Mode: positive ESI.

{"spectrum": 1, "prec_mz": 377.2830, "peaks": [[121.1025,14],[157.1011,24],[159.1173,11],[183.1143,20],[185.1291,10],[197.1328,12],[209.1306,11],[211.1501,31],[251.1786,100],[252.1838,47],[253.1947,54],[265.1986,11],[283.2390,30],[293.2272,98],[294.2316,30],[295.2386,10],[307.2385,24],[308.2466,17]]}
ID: Low-mass fragments fit 159.1173 C12H15+, 157.1011 C12H13+. Elutes at 433 s.

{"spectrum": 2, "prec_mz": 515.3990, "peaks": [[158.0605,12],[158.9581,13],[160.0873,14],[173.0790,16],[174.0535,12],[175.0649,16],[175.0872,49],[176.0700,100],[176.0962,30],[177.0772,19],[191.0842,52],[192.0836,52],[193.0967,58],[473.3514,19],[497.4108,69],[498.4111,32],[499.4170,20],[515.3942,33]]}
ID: Losses from the precursor: C3H6 to 473.3514. Low-mass fragments fit 160.0873 C9H10N3+. Elutes at 435 s.

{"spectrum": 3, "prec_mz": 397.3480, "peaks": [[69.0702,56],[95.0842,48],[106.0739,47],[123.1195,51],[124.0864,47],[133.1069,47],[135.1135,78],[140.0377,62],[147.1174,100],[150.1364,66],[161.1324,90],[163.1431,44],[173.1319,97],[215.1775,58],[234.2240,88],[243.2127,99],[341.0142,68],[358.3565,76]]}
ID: Composition C28H45O+; not identified further. Elutes at 433 s.

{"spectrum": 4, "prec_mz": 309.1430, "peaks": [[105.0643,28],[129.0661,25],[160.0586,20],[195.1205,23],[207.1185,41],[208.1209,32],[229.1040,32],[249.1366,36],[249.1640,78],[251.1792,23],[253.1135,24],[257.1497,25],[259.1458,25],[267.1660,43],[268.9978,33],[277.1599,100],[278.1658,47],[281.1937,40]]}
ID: Low-mass fragments fit 129.0661 C5H9N2O2+. Elutes at 432 s.

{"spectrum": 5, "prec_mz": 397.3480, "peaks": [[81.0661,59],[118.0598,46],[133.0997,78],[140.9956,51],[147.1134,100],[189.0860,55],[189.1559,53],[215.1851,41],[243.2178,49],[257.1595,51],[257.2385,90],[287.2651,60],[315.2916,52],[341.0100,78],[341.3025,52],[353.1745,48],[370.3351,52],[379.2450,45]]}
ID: Composition C28H45O+; not identified further. A better scan would help confirm this. Elutes at 432 s.

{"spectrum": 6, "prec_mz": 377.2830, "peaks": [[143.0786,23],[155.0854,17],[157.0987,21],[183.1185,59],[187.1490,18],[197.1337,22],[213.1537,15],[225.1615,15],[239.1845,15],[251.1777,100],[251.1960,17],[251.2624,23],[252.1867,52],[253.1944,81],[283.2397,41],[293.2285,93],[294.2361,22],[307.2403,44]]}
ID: Low-mass fragments fit 155.0854 C12H11+. Elutes at 432 s.

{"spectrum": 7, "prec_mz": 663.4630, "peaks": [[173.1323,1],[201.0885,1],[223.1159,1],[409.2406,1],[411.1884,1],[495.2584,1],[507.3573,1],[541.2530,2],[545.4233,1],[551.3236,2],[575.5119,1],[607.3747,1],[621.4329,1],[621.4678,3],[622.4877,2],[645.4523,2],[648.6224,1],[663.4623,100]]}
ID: Losses from the precursor: H2O to 645.4523. Low-mass fragments fit 173.1323 C13H17+. Elutes at 436 s.

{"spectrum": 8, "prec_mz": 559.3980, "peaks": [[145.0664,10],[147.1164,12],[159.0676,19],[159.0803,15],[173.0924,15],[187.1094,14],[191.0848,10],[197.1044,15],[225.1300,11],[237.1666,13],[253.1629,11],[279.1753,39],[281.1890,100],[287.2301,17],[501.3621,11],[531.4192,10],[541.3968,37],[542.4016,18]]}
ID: Low-mass fragments fit 173.0924 C7H13N2O3+, 147.1164 C11H15+. Elutes at 436 s.

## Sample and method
Organism: Lecanicillium psalliotae
Mass spectrometer: Xevo TQ MS
Run details: strain: H35; medium: coffee
Title: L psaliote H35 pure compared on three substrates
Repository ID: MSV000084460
